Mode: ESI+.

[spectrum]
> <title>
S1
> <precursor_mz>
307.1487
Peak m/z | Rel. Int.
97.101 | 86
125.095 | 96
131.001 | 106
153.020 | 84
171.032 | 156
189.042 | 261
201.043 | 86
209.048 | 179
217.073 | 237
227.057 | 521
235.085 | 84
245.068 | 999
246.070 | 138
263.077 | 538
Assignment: Reads as calcium adduct ion (CaC12H29NO3S+). Confidence 0.56. Eluted at 5.7 min.

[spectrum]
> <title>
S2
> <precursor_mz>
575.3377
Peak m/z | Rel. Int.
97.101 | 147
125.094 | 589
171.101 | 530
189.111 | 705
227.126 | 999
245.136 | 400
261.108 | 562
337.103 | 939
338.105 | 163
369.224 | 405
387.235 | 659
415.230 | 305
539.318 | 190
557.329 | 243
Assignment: Tentative composition C29H51O11+. Eluted at 5.7 min.
Peak formulas, by exact mass: 557.329 C29H49O10+ (loss of H2O); 539.318 C29H47O9+ (loss of 2 H2O); 415.230 C21H35O8+; 387.235 C20H35O7+; 369.224 C20H33O6+; 245.136 C12H21O5+; 227.126 C12H19O4+; 189.111 C9H17O4+; 171.101 C9H15O3+; 125.094 C8H13O+; 97.101 C7H13+

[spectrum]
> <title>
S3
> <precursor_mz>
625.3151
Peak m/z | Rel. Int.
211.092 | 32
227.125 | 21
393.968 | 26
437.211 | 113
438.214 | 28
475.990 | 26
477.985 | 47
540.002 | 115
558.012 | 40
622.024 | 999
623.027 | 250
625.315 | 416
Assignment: Tentative composition C30H50NaO12+. A better scan would help confirm this. Much of the strong signal is not assigned to this ion. Eluted at 5.8 min.

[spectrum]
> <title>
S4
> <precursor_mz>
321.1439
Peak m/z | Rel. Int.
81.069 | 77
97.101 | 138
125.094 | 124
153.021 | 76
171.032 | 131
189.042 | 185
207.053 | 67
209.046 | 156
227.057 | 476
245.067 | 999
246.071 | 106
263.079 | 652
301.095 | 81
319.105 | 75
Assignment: Tentative formulas, best first: C16H21N2O5+ (score 0.23, explains 77%). Small ions: 97.101 C7H13+. Eluted at 5.8 min.

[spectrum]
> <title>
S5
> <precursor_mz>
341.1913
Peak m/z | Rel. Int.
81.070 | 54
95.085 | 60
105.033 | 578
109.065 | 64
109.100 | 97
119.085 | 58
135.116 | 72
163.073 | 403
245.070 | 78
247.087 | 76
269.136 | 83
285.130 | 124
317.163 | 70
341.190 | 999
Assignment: Tentative formulas, best first: C13H29N2O8+ (score 0.09, explains 68%). Mass differences fit C4H8 to 285.130. Eluted at 5.9 min.

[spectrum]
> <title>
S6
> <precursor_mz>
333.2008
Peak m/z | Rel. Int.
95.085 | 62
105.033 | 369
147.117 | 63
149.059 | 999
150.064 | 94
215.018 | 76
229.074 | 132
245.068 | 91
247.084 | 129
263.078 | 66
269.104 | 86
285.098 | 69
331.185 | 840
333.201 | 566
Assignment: Tentative composition C20H27O4+. What was isolated is the M+2 isotope of that ion. Confidence 0.57. Eluted at 5.9 min.

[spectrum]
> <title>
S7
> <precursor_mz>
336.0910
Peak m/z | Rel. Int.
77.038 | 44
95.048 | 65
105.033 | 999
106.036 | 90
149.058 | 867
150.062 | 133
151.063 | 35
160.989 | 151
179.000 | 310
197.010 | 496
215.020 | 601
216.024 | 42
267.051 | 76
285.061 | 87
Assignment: Reads as calcium adduct ion (CaC11H22NO8+). Confidence 0.53. Eluted at 6.0 min.

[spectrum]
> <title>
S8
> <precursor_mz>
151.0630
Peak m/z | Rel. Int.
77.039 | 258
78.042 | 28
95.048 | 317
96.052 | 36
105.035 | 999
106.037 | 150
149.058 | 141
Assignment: The ion is C6H7N4O+. A better scan would help confirm this. Much of the strong signal is not assigned to this ion. Eluted at 6.0 min.

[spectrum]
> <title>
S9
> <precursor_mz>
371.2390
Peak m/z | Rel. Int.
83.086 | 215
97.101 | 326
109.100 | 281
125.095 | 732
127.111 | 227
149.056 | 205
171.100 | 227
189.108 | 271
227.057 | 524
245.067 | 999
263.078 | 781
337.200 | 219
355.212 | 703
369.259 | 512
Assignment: Small ions: 97.101 C7H13+, 83.086 C6H11+. Eluted at 6.2 min.

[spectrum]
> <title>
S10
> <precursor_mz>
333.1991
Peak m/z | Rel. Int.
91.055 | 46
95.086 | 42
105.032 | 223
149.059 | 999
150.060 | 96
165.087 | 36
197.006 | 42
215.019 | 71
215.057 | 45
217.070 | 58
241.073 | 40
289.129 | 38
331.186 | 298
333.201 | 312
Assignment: Tentative composition C20H27O4+. What was isolated is the M+2 isotope of that ion. Confidence 0.64. Eluted at 6.3 min.

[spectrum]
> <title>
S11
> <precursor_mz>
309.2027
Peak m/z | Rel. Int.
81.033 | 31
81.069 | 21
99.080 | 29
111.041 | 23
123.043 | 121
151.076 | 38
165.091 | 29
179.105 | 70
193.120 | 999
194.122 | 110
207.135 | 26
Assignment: Tentative composition C18H29O4+. A better scan would help confirm this. Much of the strong signal is not assigned to this ion. Eluted at 6.4 min.

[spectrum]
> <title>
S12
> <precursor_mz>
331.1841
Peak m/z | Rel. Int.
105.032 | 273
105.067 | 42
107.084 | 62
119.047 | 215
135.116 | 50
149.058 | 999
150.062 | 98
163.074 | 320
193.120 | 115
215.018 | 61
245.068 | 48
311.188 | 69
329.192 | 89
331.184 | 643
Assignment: Tentatively 2-(2-heptoxyethoxy)ethyl benzoate, CCCCCCCOCCOCCOC(=O)c1ccccc1 (C18H28O4, [M+Na]+). Confidence 0.55. Eluted at 6.4 min.
Structure candidates for C18H28O4 [M+Na]+, most likely first: 2-(2-heptoxyethoxy)ethyl benzoate, CCCCCCCOCCOCCOC(=O)c1ccccc1 55%; not listed 45%
Peak formulas, by exact mass: 193.120 C10H18NaO2+; 149.058 C7H10NaO2+; 119.047 C6H8NaO+

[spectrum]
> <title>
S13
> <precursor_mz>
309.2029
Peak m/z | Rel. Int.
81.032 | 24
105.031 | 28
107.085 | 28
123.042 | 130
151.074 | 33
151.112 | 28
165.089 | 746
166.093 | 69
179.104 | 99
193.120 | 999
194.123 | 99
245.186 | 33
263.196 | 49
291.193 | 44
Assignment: Tentative composition C18H29O4+. A better scan would help confirm this. Much of the strong signal is not assigned to this ion. Eluted at 6.4 min.

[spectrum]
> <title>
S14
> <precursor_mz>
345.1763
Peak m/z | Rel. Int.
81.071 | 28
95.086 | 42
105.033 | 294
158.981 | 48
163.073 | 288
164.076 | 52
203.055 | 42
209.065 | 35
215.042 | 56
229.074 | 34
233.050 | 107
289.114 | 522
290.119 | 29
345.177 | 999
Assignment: Tentative composition C15H31NaO5P+. A better scan would help confirm this. Eluted at 6.4 min.

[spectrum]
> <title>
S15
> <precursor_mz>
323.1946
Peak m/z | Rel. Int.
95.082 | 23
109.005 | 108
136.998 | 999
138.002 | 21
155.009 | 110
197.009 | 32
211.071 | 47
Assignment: Tentative composition C15H32O5P+. A better scan would help confirm this. Confidence 0.66. Eluted at 6.4 min.
Structure candidates for C15H31O5P [M+H]+, most likely first: butyl 3-dibutoxyphosphorylpropanoate, CCCCOC(=O)CCP(=O)(OCCCC)OCCCC 22%; butyl 2-dibutoxyphosphorylpropanoate, CCCCOC(=O)C(C)P(=O)(OCCCC)OCCCC 4%; not listed 74%
Peak formulas, by exact mass: 155.009 C3H8O5P+; 136.998 C3H6O4P+; 109.005 C2H6O3P+

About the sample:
Species: Homo sapiens
MS platform: impact
Study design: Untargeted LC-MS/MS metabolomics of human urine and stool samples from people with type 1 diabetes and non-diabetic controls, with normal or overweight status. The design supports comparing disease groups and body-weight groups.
Material: Stool
Method: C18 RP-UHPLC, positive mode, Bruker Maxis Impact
Data set: SEED - Disease-associated microbial species, for disease diagnosis and preventionof Type I diabetes
Repository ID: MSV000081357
